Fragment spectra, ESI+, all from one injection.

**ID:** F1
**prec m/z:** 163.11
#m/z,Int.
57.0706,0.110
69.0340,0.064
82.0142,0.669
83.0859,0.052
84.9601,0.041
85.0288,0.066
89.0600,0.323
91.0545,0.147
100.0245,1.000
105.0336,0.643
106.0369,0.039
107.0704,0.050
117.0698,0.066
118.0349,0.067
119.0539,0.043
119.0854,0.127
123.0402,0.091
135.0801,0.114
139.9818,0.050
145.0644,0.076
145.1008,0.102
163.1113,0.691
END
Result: By mass alone: 145.1008 C11H13+, 135.0801 C9H11O+, 119.0854 C9H11+, 117.0698 C9H9+, 91.0545 C7H7+, 89.0600 C4H9O2+. No confident formula. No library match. It comes off at 27.3 min.

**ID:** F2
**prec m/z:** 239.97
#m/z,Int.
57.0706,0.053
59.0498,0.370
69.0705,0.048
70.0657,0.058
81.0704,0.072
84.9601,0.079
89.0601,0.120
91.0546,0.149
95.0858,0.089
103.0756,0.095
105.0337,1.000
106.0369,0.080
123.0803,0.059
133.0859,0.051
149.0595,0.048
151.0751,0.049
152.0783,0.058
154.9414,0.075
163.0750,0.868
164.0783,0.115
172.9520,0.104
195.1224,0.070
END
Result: No confident formula. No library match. It comes off at 27.3 min.

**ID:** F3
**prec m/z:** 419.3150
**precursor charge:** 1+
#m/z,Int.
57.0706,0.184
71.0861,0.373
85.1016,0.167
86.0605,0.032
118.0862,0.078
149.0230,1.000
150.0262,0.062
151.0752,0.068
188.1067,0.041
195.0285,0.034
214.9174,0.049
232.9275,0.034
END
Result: By mass alone: 151.0752 C9H11O2+, 118.0862 C5H12NO2+. No confident formula. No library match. It comes off at 27.4 min.

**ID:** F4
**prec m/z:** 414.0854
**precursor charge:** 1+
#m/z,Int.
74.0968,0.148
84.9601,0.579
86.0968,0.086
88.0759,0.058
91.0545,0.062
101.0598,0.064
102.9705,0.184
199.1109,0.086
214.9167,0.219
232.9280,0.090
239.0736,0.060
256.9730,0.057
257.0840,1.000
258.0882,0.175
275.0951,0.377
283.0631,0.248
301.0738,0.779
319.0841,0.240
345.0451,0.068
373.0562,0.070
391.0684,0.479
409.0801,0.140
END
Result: By mass alone: 101.0598 C5H9O2+, 91.0545 C7H7+, 88.0759 C4H10NO+. No confident formula. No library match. It comes off at 27.5 min.

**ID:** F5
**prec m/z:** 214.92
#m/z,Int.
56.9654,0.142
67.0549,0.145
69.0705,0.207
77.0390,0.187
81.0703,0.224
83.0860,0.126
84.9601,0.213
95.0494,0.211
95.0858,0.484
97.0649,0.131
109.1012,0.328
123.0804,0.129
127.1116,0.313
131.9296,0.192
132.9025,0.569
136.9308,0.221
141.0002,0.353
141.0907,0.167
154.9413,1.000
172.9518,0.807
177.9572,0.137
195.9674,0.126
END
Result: No confident formula. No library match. It comes off at 27.5 min.

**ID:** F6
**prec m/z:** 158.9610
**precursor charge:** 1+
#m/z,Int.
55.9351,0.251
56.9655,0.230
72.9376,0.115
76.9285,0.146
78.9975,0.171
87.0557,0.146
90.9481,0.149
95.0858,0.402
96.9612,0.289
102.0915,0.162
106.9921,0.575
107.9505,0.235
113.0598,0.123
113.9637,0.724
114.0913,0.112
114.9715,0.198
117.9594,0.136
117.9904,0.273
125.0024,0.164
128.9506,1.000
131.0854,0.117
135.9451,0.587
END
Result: No confident formula. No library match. It comes off at 27.5 min.

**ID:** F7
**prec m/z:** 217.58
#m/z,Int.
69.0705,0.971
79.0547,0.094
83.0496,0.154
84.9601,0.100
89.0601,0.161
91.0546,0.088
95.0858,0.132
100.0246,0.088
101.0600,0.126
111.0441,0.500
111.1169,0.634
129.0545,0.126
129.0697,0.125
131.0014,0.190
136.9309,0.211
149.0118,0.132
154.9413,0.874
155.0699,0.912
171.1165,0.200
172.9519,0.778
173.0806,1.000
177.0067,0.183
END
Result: No confident formula. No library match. It comes off at 27.6 min.

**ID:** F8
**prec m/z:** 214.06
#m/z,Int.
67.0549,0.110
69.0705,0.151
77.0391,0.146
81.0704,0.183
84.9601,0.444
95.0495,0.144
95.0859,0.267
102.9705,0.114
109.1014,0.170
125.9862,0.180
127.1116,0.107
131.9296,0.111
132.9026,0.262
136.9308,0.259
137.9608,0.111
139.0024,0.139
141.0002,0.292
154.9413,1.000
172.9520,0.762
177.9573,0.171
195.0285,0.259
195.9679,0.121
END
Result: By mass alone: 95.0495 C6H7O+. No confident formula. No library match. It comes off at 27.6 min.

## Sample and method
Organism or sample type: Aspergillus wentii
Acquired on: Q Exactive
Study design: Fungal artificial chromosome mass spectrometry (FAC-MS) study in which Aspergillus species extracts are used to detect metabolites from heterologously expressed biosynthetic gene clusters. Runs cover A. aculeatus, A. terreus and A. wentii, four each.
Dataset: FAC-MS A terreus
